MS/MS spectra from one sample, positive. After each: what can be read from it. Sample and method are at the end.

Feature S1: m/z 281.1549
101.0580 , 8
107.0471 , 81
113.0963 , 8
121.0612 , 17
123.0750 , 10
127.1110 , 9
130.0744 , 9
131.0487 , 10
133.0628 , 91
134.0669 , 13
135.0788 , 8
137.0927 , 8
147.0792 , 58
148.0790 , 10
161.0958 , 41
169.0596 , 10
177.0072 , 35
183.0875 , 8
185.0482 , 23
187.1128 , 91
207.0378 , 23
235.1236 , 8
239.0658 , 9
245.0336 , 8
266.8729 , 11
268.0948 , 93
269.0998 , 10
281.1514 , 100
Best ion formula, uncertain: C19H21O2+. Elutes at 2.8 min.

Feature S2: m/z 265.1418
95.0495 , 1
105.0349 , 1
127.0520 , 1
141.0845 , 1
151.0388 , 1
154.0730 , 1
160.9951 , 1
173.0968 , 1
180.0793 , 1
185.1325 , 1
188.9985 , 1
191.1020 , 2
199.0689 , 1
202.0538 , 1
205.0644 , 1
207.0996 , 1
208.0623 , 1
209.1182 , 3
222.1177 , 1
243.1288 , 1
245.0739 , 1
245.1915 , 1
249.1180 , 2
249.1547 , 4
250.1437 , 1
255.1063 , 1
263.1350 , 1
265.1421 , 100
Best ion formula, uncertain: C15H21O4+. A better scan would help confirm this. Elutes at 2.9 min.

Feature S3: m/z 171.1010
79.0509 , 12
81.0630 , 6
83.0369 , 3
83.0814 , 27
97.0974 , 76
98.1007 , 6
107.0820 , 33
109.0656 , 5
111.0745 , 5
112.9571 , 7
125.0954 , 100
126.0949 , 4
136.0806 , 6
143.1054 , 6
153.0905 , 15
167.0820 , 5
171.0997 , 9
Ion formula C9H15O3+; adduct and structure open. A better scan would help confirm this. Some main peaks are unassigned, so the spectrum may be mixed. Elutes at 2.8 min.

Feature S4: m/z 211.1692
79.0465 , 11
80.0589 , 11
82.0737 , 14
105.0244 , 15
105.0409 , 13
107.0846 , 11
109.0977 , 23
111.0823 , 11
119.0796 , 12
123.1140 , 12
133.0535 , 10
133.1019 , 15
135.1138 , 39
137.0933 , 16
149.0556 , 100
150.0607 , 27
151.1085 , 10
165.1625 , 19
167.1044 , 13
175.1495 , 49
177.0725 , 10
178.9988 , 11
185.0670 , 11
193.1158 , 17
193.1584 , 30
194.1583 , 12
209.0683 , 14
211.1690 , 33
Ion formula C13H23O2+; adduct and structure open. Possibly formed in the source. Elutes at 2.8 min.

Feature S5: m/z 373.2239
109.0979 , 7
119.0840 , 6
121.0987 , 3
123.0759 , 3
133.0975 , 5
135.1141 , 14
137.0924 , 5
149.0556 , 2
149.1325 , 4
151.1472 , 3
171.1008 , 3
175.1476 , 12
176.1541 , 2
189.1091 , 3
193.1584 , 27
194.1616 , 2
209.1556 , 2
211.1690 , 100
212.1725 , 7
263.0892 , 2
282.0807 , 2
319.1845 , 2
Tentatively CC1=C(CCC(C)OC2OC(CO)C(O)C(O)C2O)C(C)(C)CC(=O)C1 or a related isomer (C19H32O7, [M+H]+). Likely class: Fatty Acyls. Estimated probability 0.54. Elutes at 2.8 min.
Ranked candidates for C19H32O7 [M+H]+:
- 54% CC1=C(CCC(C)OC2OC(CO)C(O)C(O)C2O)C(C)(C)CC(=O)C1
- 46% something else
Annotated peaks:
- m/z 119.0840 C9H11+
- m/z 175.1476 C13H19+
- m/z 193.1584 C13H21O+
- m/z 211.1690 C13H23O2+

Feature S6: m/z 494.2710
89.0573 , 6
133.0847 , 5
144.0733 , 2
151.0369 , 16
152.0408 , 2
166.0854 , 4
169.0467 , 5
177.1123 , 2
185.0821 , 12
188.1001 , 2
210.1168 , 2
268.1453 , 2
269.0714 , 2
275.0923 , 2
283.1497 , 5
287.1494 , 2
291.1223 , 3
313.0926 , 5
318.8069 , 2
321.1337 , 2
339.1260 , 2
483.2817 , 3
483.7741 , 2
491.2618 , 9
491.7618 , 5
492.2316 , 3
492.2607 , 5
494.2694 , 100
Best ion formula, uncertain: C26H40NO8+. Another ion of the same compound would help confirm this. Estimated probability 0.51. Elutes at 2.9 min.
Annotated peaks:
- m/z 133.0847 C6H13O3+
- m/z 151.0369 C8H7O3+
- m/z 166.0854 C9H12NO2+
- m/z 177.1123 C8H17O4+
- m/z 275.0923 C15H15O5+
- m/z 283.1497 C15H23O5+
- m/z 287.1494 C14H23O6+
- m/z 291.1223 C16H19O5+
- m/z 313.0926 C14H17O8+
- m/z 321.1337 C17H21O6+
- m/z 494.2694 C26H40NO8+ precursor

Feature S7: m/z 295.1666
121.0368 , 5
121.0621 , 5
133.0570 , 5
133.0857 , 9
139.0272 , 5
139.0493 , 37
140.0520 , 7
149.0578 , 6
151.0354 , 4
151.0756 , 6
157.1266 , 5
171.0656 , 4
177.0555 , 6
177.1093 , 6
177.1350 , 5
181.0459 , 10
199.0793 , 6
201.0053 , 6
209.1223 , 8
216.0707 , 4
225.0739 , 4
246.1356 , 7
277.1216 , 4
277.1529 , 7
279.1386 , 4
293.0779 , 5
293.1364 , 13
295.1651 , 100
Best ion formula, uncertain: C15H23N2O4+. A better scan would help confirm this. Estimated probability 0.73. Elutes at 2.7 min.
Annotated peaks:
- m/z 139.0493 C6H7N2O2+
- m/z 149.0578 C9H9O2+
- m/z 151.0756 C9H11O2+
- m/z 171.0656 C8H11O4+
- m/z 277.1529 C15H21N2O3+ (H2O lost)
- m/z 295.1651 C15H23N2O4+ precursor

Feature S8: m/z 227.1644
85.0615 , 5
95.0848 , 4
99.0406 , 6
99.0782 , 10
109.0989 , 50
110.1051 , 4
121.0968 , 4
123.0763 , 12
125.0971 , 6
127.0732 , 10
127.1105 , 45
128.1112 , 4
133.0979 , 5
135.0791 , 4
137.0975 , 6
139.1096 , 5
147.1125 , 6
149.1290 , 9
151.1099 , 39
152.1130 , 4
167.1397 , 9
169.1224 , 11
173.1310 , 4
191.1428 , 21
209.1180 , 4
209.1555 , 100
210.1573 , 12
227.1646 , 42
Likely formula C13H22O3 ([M+H]+, ion C13H23O3+). Estimated probability 0.88. Elutes at 2.7 min.
Ranked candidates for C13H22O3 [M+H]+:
- 19% 6,6-dimethyl-2,5,10-undecanetrione, CC(=O)CCCC(C)(C)C(=O)CCC(C)=O
- 81% something else
Annotated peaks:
- m/z 95.0848 C7H11+
- m/z 99.0782 C6H11O+
- m/z 109.0989 C8H13+
- m/z 125.0971 C8H13O+
- m/z 127.0732 C7H11O2+
- m/z 127.1105 C8H15O+
- m/z 139.1096 C9H15O+ (C4H8O2 lost)
- m/z 151.1099 C10H15O+ (C3H8O2 lost)
- m/z 169.1224 C10H17O2+ (C3H6O lost)
- m/z 191.1428 C13H19O+ (2 H2O lost)
- m/z 227.1646 C13H23O3+ precursor

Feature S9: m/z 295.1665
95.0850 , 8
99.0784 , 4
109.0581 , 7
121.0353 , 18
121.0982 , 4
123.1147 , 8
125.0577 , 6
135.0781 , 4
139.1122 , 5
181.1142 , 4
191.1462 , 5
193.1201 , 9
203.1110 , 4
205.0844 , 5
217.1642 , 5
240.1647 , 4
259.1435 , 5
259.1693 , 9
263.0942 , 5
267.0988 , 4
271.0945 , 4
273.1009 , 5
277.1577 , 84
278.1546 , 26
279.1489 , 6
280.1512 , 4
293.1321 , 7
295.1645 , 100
Best ion formula, uncertain: C15H23N2O4+. A better scan would help confirm this. Elutes at 2.9 min.

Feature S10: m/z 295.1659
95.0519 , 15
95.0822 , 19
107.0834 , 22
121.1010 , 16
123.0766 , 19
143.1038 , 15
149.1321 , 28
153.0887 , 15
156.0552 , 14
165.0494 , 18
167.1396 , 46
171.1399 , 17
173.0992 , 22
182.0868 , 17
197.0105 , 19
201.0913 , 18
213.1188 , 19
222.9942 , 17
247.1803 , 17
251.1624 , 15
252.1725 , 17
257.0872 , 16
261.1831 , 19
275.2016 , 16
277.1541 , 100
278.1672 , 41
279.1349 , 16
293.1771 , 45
Mass differences fit H2O to 277.1541. Fragments with one fitting formula: 149.1321 C11H17+, 121.1010 C9H13+. Elutes at 3.0 min.

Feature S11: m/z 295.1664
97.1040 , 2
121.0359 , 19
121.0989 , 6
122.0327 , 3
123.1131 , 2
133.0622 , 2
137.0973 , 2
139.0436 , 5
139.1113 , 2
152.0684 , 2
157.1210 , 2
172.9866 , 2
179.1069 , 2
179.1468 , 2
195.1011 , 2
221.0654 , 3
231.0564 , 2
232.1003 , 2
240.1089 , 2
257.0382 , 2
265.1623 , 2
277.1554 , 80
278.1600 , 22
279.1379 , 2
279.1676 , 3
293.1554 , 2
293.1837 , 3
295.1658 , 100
Likely formula C15H22N2O4 ([M+H]+, ion C15H23N2O4+). A better scan would help confirm this. Estimated probability 0.72. Elutes at 2.8 min.
Annotated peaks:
- m/z 121.0989 C9H13+
- m/z 277.1554 C15H21N2O3+ (H2O lost)
- m/z 295.1658 C15H23N2O4+ precursor

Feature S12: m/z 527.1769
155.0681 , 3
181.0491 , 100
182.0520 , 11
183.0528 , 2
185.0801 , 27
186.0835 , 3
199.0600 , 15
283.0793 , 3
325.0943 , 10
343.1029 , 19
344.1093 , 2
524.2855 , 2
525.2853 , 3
Tentatively COc1cc(C(=O)OCC2OC(Oc3cc(OC)c(OC)c(OC)c3)C(O)C(O)C2O)cc(OC)c1O or a related isomer (C24H30O13, [M+H]+). Likely class: Tannins. Estimated probability 0.53. Elutes at 2.9 min.
Ranked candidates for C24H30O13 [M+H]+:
- 12% COc1cc(C(=O)OCC2OC(Oc3cc(OC)c(OC)c(OC)c3)C(O)C(O)C2O)cc(OC)c1O
- 4% COc1cc(OC)c(OC2OC(COC(=O)c3cc(OC)c(O)c(OC)c3)C(O)C(O)C2O)c(OC)c1 (in silico)
- 84% something else
Annotated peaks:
- m/z 181.0491 C9H9O4+
- m/z 185.0801 C9H13O4+
- m/z 199.0600 C9H11O5+
- m/z 343.1029 C15H19O9+

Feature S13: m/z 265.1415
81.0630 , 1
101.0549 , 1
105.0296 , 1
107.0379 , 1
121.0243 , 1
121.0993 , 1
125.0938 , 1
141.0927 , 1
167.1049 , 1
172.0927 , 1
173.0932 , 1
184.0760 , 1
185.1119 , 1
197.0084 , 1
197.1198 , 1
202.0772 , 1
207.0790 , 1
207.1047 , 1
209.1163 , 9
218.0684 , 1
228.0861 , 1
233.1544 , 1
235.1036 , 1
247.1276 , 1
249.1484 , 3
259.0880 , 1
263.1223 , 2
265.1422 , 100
Ion formula C15H21O4+; adduct and structure open. A better scan would help confirm this. Elutes at 2.8 min.

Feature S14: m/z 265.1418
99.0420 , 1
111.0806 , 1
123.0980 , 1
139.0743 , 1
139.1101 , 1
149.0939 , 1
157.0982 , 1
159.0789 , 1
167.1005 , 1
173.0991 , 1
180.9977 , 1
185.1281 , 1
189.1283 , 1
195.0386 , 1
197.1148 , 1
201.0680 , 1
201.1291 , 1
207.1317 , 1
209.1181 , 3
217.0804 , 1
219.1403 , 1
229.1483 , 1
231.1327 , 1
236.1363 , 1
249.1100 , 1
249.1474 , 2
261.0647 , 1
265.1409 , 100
Best ion formula, uncertain: C15H21O4+. Elutes at 2.9 min.

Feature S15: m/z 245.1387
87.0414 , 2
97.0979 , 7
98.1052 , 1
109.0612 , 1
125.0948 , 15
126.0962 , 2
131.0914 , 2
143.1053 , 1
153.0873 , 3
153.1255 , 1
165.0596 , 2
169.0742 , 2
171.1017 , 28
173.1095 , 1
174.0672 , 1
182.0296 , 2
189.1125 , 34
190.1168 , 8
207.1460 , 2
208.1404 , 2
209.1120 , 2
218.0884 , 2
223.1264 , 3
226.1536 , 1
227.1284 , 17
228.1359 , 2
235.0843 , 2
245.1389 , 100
Best ion formula, uncertain: C12H21O5+. A better scan would help confirm this. Estimated probability 0.88. Elutes at 2.7 min.
Annotated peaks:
- m/z 125.0948 C8H13O+
- m/z 143.1053 C8H15O2+
- m/z 153.1255 C10H17O+ (C2H4O4 lost)
- m/z 171.1017 C9H15O3+ (C3H6O2 lost)
- m/z 189.1125 C9H17O4+ (C3H4O lost)
- m/z 227.1284 C12H19O4+ (H2O lost)
- m/z 245.1389 C12H21O5+ precursor

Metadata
Organism: Homo sapiens
Instrument: maXis
This injection: material: skin; clinical group: healthy
Title: DrugMetabolism
Keywords: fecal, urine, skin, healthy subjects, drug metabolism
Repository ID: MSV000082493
